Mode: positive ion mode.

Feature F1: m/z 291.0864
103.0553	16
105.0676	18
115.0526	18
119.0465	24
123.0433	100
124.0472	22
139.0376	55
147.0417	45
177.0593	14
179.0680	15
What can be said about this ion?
[M+H]+ of C15H14O6; best candidate, uncertain: epicatechin, Oc1cc(O)c2c(c1)OC(c1ccc(O)c(O)c1)C(O)C2. Much of the strong signal is not assigned to this ion. Retention time: 156 s.

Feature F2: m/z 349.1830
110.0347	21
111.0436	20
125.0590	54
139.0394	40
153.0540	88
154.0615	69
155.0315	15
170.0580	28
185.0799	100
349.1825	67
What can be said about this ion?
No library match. Formula: undetermined. By mass alone: 139.0394 C7H7O3+. Retention time: 165 s.

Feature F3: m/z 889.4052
159.0789	11
175.0757	12 (C11H11O2+)
193.0880	16
199.1163	12
211.1141	11
229.1277	9
247.1346	28
249.1101	8
265.1432	100 (C15H21O4+)
605.2213	11
Identity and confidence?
[2M+H]+ of C21H32O10; probably dihydrophaseic acid 4-O-glucoside, CC(C=CC1(O)C2(C)COC1(C)CC(OC1OC(CO)C(O)C(O)C1O)C2)=CC(=O)O or a near isomer. Another ion of the same compound would help confirm this. Retention time: 176 s.

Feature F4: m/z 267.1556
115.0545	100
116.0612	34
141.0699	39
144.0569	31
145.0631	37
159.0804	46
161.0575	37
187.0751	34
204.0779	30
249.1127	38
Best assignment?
Tentative composition C13H24NaO4+. This scan alone may not settle the call. Much of the strong signal is not assigned to this ion. Retention time: 181 s.

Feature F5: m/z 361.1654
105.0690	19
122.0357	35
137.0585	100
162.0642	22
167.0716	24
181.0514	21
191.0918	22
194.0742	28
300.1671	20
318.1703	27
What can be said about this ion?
The ion is C20H25O6+. This scan alone may not settle the call. Retention time: 196 s.

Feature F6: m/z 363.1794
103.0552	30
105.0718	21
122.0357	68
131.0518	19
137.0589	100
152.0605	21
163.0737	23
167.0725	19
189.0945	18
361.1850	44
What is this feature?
[M+H]+ of C20H26O6; best candidate, uncertain: Secoisolariciresinol, COc1cc(CC(CO)C(CO)Cc2ccc(O)c(OC)c2)ccc1O. Much of the strong signal is not assigned to this ion. Retention time: 198 s.

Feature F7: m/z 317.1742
105.0321	11
107.0492	100 (C7H7O+)
117.0716	12
123.0450	12 (C7H7O2+)
123.0577	9
152.0581	11
159.0743	9
165.0165	17
166.0232	11
167.0335	15 (C8H7O4+)
What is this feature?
Ion C19H25O4+, likely [M+H]+ of C19H24O4; structure open. Retention time: 206 s.

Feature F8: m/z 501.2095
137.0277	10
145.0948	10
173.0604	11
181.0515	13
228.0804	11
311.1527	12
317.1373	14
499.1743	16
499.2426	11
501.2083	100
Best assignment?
The ion is C25H34NaO9+. Another ion of the same compound would help confirm this. Retention time: 206 s.

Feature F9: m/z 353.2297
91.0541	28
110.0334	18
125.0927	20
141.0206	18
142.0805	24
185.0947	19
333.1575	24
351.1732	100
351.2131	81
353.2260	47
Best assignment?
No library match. Formula: undetermined. By mass alone: 91.0541 C7H7+. Possible markers: 91.0541 (benzyl or tropylium). Retention time: 210 s.

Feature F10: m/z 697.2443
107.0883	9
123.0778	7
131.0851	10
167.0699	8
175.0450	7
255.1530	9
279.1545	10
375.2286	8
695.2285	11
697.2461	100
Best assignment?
Tentative composition C34H42NaO14+. Another ion of the same compound would help confirm this. Retention time: 223 s.

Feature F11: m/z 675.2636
131.0809	6
137.0591	15 (C8H9O2+)
151.0394	100 (C8H7O3+)
152.0442	13
163.0752	5 (C10H11O2+)
169.0507	12
177.0942	4
181.0486	10 (C9H9O4+)
229.0825	5
335.1848	6 (C19H27O5+)
What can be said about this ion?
Tentatively COc1cc(CC(CO)C(CO)Cc2ccc(OC3OC(COC(=O)c4ccc(O)c(OC)c4)C(O)C(O)C3O)c(OC)c2)ccc1O or a related isomer (C34H42O14, [M+H]+). Retention time: 224 s.
Structure candidates for C34H42O14 [M+H]+, most likely first: COc1cc(CC(CO)C(CO)Cc2ccc(OC3OC(COC(=O)c4ccc(O)c(OC)c4)C(O)C(O)C3O)c(OC)c2)ccc1O 0.41 | other 0.59

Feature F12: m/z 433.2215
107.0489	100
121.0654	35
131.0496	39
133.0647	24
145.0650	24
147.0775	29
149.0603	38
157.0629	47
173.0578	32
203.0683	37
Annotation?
Tentative composition C24H33O7+. This scan alone may not settle the call. Retention time: 227 s.

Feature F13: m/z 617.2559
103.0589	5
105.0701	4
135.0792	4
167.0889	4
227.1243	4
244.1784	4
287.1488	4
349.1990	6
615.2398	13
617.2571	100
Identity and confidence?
Tentative composition C30H42NaO12+. This scan alone may not settle the call. Retention time: 228 s.

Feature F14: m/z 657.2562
129.0742	7
133.0633	12
133.1017	6 (C10H13+)
149.0657	12
153.0552	8 (C8H9O3+)
181.0494	100 (C9H9O4+)
182.0536	15
199.0588	6 (C9H11O5+)
221.1138	7
335.1841	6 (C19H27O5+)
What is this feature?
Tentative composition C34H41O13+. Retention time: 234 s.

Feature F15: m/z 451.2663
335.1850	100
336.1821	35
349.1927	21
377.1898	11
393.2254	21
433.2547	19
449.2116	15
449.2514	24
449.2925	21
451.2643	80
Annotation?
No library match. Ranked ion formulas (unconfirmed): C20H39N2O9+ 0.10. Losses from the precursor: H2O to 433.2547. Retention time: 246 s.

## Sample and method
Organism listed for the study: Homo sapiens
Instrument: maXis
Preparation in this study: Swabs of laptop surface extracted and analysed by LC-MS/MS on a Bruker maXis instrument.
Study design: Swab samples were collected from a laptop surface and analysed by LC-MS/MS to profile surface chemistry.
Material: laptop surface swab
Setting: laptop surface
Title: laptop v3
